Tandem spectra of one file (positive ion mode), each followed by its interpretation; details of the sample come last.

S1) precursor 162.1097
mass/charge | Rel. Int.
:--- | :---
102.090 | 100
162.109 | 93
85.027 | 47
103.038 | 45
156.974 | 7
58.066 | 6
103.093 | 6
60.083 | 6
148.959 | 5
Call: Neutral losses: C3H9N to 103.038. By mass alone: 103.038 C4H7O3+. Formula: undetermined. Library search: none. RT = 0.3 min

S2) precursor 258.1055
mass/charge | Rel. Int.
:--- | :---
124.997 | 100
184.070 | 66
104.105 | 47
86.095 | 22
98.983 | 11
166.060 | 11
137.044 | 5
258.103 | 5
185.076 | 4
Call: By mass alone: 104.105 C5H14NO+, 86.095 C5H12N+. Commonly read as 104.105 (choline), 86.095 (leucine or isoleucine immonium), though other structures fit. Candidate ion formulas, none certain: C10H16N3O5+ 0.18. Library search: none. RT = 0.3 min

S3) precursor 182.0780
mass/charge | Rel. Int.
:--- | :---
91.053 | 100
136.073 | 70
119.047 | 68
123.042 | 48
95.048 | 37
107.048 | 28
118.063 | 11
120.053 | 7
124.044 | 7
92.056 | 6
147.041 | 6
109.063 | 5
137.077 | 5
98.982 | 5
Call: Neutral losses: CH2O2 to 136.073, CH2O2 + H2O to 118.063. Candidate ion formulas, none certain: C7H13NNaO3+ 0.10. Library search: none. RT = 0.3 min

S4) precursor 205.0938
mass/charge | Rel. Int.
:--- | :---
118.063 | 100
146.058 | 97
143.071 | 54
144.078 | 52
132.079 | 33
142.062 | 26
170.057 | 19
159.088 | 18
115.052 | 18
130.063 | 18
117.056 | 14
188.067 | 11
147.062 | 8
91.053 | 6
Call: Neutral losses: NH3 to 188.067, H2O + NH3 to 170.057, CH2O2 to 159.088, C2H5NO2 to 130.063. Formula: undetermined. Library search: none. RT = 0.8 min

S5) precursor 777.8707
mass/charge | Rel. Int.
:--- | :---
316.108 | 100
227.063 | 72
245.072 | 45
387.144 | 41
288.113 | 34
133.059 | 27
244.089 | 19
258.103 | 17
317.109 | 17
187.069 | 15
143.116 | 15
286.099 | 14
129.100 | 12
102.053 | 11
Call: By mass alone: 102.053 C4H8NO2+. Formula: undetermined. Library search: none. RT = 3.0 min

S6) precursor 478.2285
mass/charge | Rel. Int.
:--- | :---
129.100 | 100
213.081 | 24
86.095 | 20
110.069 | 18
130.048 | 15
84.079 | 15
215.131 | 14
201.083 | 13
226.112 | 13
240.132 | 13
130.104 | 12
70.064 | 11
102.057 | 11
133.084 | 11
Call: By mass alone: 86.095 C5H12N+, 84.079 C5H10N+, 70.064 C4H8N+. Commonly read as 86.095 (leucine or isoleucine immonium), though other structures fit. Formula: undetermined. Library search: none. RT = 3.0 min

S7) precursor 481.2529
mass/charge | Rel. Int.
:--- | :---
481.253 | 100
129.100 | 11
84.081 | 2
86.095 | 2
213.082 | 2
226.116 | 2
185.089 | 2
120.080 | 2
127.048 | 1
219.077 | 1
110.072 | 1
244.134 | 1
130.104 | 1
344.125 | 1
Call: By mass alone: 86.095 C5H12N+, 84.081 C5H10N+. Commonly read as 86.095 (leucine or isoleucine immonium), 84.081 (lysine or pipecolate immonium), though other structures fit. Formula: undetermined. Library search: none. RT = 3.0 min

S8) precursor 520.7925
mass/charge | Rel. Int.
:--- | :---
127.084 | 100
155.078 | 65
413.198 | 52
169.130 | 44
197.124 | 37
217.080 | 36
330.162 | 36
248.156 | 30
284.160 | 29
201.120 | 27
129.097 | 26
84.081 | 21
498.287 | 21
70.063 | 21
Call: By mass alone: 84.081 C5H10N+, 70.063 C4H8N+. Commonly read as 84.081 (lysine or pipecolate immonium), 70.063 (proline immonium), though other structures fit. Formula: undetermined. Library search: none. RT = 3.1 min

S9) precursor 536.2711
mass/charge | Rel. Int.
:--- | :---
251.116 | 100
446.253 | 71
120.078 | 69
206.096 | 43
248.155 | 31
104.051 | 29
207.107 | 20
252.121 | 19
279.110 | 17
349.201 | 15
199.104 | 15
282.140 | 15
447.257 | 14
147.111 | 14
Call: By mass alone: 147.111 C6H15N2O2+. Formula: undetermined. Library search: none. RT = 3.7 min

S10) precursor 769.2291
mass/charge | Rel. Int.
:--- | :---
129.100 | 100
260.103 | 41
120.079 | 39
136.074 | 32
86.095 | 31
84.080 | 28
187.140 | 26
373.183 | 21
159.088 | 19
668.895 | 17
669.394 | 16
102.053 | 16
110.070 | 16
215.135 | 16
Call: By mass alone: 102.053 C4H8NO2+, 86.095 C5H12N+, 84.080 C5H10N+. Commonly read as 86.095 (leucine or isoleucine immonium), 84.080 (lysine or pipecolate immonium), though other structures fit. Formula: undetermined. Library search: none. RT = 3.9 min

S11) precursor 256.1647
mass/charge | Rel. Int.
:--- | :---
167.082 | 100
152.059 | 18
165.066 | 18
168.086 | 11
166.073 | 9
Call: Candidate ion formulas, none certain: C12H22N3O3+ 0.39. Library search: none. RT = 4.0 min

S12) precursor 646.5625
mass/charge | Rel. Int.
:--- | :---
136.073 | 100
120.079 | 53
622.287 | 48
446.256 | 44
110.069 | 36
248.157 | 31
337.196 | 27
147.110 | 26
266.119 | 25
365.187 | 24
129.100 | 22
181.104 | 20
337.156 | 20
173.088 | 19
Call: Formula: undetermined. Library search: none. RT = 4.1 min

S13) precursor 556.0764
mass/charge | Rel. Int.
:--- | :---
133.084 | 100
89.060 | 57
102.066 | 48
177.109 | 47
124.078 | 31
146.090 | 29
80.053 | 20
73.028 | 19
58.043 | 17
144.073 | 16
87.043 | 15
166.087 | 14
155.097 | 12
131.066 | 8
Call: By mass alone: 89.060 C4H9O2+, 87.043 C4H7O2+, 73.028 C3H5O2+. Commonly read as 89.060 (polyethylene glycol unit), though other structures fit. Formula: undetermined. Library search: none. RT = 4.5 min

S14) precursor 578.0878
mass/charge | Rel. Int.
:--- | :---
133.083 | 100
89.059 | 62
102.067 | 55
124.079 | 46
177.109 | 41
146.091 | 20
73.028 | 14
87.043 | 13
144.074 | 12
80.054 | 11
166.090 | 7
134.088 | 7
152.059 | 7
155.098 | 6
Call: By mass alone: 89.059 C4H9O2+, 87.043 C4H7O2+, 73.028 C3H5O2+. Commonly read as 89.059 (polyethylene glycol unit), though other structures fit. Formula: undetermined. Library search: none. RT = 4.5 min

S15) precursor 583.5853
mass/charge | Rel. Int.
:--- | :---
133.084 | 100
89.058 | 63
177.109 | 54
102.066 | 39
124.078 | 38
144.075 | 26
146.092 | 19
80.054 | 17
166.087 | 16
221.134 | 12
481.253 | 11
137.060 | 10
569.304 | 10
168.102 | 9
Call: By mass alone: 89.058 C4H9O2+. Commonly read as 89.058 (polyethylene glycol unit), though other structures fit. Formula: undetermined. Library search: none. RT = 4.5 min

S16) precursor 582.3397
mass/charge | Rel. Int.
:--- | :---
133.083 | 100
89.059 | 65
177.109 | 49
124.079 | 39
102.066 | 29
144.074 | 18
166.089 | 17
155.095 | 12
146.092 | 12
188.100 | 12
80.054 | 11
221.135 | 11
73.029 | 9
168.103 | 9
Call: By mass alone: 89.059 C4H9O2+, 73.029 C3H5O2+. Commonly read as 89.059 (polyethylene glycol unit), though other structures fit. Formula: undetermined. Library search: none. RT = 4.5 min

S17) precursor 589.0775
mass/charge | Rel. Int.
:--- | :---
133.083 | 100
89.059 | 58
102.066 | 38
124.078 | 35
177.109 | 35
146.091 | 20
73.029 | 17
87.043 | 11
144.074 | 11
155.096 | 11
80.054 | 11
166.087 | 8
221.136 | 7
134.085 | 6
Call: By mass alone: 89.059 C4H9O2+, 87.043 C4H7O2+, 73.029 C3H5O2+. Commonly read as 89.059 (polyethylene glycol unit), though other structures fit. Formula: undetermined. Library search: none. RT = 4.5 min

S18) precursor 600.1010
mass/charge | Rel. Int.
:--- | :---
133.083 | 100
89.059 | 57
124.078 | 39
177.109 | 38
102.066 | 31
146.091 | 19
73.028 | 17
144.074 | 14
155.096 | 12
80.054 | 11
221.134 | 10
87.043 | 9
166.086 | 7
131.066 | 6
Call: By mass alone: 89.059 C4H9O2+, 87.043 C4H7O2+, 73.028 C3H5O2+. Commonly read as 89.059 (polyethylene glycol unit), though other structures fit. Formula: undetermined. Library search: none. RT = 4.6 min

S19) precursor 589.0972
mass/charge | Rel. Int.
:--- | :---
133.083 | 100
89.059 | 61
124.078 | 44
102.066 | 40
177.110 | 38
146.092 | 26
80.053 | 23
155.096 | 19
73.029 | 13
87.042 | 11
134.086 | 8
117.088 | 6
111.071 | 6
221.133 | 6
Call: By mass alone: 89.059 C4H9O2+, 87.042 C4H7O2+, 73.029 C3H5O2+. Commonly read as 89.059 (polyethylene glycol unit), though other structures fit. Formula: undetermined. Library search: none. RT = 4.6 min

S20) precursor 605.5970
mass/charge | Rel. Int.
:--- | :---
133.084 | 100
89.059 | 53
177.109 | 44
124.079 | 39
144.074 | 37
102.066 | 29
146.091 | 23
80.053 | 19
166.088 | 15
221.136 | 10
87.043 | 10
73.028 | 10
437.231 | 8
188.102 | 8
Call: By mass alone: 89.059 C4H9O2+, 87.043 C4H7O2+, 73.028 C3H5O2+. Commonly read as 89.059 (polyethylene glycol unit), though other structures fit. Formula: undetermined. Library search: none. RT = 4.6 min

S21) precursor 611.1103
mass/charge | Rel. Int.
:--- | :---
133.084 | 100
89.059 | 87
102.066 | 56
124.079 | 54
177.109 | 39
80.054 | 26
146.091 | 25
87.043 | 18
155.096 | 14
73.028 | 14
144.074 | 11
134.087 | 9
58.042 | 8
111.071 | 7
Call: By mass alone: 89.059 C4H9O2+, 87.043 C4H7O2+, 73.028 C3H5O2+. Commonly read as 89.059 (polyethylene glycol unit), though other structures fit. Formula: undetermined. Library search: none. RT = 4.6 min

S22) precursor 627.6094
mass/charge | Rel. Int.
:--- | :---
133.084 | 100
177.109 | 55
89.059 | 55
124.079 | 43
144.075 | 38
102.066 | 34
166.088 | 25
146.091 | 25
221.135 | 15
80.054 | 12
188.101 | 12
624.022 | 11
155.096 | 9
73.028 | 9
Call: By mass alone: 89.059 C4H9O2+, 73.028 C3H5O2+. Commonly read as 89.059 (polyethylene glycol unit), though other structures fit. Formula: undetermined. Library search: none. RT = 4.6 min

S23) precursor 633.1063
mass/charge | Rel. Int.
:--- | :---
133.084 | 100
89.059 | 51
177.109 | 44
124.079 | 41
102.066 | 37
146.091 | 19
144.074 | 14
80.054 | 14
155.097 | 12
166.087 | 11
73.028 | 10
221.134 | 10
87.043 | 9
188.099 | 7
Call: By mass alone: 89.059 C4H9O2+, 87.043 C4H7O2+, 73.028 C3H5O2+. Commonly read as 89.059 (polyethylene glycol unit), though other structures fit. Formula: undetermined. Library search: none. RT = 4.6 min

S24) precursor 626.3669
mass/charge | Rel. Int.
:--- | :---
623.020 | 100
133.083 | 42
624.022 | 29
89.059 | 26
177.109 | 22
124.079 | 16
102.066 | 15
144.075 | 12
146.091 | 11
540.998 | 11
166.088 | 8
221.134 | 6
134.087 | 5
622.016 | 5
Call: By mass alone: 89.059 C4H9O2+. Commonly read as 89.059 (polyethylene glycol unit), though other structures fit. Formula: undetermined. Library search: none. RT = 4.6 min

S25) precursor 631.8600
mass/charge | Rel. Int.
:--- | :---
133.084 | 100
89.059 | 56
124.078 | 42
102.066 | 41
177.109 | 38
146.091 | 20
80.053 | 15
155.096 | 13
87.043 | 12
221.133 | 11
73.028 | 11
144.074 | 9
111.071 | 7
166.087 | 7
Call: By mass alone: 89.059 C4H9O2+, 87.043 C4H7O2+, 73.028 C3H5O2+. Commonly read as 89.059 (polyethylene glycol unit), though other structures fit. Formula: undetermined. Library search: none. RT = 4.6 min

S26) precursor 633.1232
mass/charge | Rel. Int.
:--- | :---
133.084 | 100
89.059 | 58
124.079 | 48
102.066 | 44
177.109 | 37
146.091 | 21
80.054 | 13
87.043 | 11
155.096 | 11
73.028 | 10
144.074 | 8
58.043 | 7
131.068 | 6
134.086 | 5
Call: By mass alone: 89.059 C4H9O2+, 87.043 C4H7O2+, 73.028 C3H5O2+. Commonly read as 89.059 (polyethylene glycol unit), though other structures fit. Formula: undetermined. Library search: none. RT = 4.6 min

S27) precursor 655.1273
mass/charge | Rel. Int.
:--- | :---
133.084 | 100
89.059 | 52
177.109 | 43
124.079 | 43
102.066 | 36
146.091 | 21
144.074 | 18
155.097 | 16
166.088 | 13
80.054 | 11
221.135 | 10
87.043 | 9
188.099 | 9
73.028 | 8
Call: By mass alone: 89.059 C4H9O2+, 87.043 C4H7O2+, 73.028 C3H5O2+. Commonly read as 89.059 (polyethylene glycol unit), though other structures fit. Formula: undetermined. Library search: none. RT = 4.6 min

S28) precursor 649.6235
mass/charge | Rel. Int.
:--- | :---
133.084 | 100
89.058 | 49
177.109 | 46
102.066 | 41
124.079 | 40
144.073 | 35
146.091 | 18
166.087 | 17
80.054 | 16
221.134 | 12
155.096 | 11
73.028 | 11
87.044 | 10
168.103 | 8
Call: By mass alone: 89.058 C4H9O2+, 87.044 C4H7O2+, 73.028 C3H5O2+. Commonly read as 89.058 (polyethylene glycol unit), though other structures fit. Formula: undetermined. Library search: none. RT = 4.6 min

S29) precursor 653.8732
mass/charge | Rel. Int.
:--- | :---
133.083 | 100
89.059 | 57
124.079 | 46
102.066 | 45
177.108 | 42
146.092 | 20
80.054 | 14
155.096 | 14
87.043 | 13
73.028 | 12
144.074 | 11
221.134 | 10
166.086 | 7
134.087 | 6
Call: By mass alone: 89.059 C4H9O2+, 87.043 C4H7O2+, 73.028 C3H5O2+. Commonly read as 89.059 (polyethylene glycol unit), though other structures fit. Formula: undetermined. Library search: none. RT = 4.6 min

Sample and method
Organism: Homo sapiens
Acquired on: impact
Study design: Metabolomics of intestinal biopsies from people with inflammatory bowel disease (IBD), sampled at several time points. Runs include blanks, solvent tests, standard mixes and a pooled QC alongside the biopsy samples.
Material: intestinal biopsy
Clinical group: inflammatory bowel disease
Accession: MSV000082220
